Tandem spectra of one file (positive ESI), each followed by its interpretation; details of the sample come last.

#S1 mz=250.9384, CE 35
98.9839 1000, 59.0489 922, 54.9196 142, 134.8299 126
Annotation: Reads as inorganic or metal-containing ion. Estimated probability 0.65. The spectrum may be mixed. Observed at 843 s.

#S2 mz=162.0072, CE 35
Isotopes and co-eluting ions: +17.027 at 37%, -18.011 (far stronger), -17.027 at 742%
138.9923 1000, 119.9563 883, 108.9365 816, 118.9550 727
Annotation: Reads as inorganic or metal-containing ion. Estimated probability 0.65. Observed at 836 s.

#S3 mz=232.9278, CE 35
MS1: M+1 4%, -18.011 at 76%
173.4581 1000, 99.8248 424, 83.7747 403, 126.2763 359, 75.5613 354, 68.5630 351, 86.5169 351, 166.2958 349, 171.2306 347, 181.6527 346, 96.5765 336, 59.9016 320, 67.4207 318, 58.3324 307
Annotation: Best ion formula, uncertain: C5H3ClNaO5S+. Another ion of the same compound would help confirm this. Some main peaks are unassigned, so the spectrum may be mixed. Observed at 858 s.

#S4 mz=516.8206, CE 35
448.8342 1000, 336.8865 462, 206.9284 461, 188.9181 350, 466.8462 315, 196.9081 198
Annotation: Reads as inorganic or metal-containing ion. Estimated probability 0.80. Observed at 837 s.

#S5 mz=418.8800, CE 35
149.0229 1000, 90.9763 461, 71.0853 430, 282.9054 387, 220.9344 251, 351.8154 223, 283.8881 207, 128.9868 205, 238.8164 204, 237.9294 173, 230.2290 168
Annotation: Reads as inorganic or metal-containing ion. Estimated probability 0.65. The spectrum may be mixed. Observed at 850 s.

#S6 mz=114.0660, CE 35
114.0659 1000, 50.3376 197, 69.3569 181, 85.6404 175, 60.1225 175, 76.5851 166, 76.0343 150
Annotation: Best ion formula, uncertain: C4H8N3O+. A better scan would help confirm this. Observed at 854 s.

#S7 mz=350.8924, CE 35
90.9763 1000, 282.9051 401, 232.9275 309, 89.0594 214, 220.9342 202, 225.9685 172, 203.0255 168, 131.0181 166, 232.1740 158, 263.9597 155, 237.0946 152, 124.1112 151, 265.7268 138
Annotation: Reads as inorganic or metal-containing ion. Estimated probability 0.65. Observed at 836 s.

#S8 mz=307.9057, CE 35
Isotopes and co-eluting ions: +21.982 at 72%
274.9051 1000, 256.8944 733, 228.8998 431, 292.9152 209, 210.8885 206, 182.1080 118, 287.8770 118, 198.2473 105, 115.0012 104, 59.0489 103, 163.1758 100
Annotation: Reads as inorganic or metal-containing ion. Estimated probability 0.80. Observed at 846 s.

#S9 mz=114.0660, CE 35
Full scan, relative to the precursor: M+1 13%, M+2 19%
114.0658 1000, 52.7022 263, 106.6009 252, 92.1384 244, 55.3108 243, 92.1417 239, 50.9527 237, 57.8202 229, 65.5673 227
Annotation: Composition C4H8N3O+; not identified further. A better scan would help confirm this. Observed at 848 s.

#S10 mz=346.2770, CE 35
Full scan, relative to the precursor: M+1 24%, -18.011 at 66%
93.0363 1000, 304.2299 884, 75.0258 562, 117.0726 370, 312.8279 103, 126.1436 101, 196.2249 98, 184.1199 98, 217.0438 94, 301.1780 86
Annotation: Neutral losses: C3H6 to 304.2299. Ranked ion formulas (unconfirmed): C19H40NO2S+, score 0.18. Observed at 860 s.

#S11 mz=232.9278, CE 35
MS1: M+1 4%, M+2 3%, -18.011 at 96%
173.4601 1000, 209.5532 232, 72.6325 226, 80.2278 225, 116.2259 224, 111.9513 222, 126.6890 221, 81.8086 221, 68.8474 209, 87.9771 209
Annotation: Best ion formula, uncertain: C5H3ClNaO5S+. Another ion of the same compound would help confirm this. Some main peaks are unassigned, so the spectrum may be mixed. Observed at 861 s.

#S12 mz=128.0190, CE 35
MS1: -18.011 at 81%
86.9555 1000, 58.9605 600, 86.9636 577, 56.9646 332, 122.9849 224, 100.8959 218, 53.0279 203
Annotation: Reads as inorganic or metal-containing ion. Estimated probability 0.80. Observed at 839 s.

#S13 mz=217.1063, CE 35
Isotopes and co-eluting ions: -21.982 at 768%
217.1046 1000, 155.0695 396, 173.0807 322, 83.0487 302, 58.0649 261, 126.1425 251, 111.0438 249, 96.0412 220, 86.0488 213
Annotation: Best ion formula, uncertain: C9H14N4NaO+. Observed at 862 s.

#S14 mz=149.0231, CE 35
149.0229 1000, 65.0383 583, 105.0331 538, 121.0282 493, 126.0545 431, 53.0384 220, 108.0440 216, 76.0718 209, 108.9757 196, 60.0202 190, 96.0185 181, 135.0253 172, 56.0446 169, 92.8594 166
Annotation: Composition C8H5O3+; not identified further. Observed at 853 s.

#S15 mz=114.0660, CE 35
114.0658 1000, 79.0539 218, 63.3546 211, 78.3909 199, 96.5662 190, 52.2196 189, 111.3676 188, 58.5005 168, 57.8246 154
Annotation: Best ion formula, uncertain: C4H8N3O+. A better scan would help confirm this. Observed at 857 s.

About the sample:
MS platform: Obitrap ID-X Tribrid
Method: HILIC, positive ESI, metabolomics
Run type: blank
Data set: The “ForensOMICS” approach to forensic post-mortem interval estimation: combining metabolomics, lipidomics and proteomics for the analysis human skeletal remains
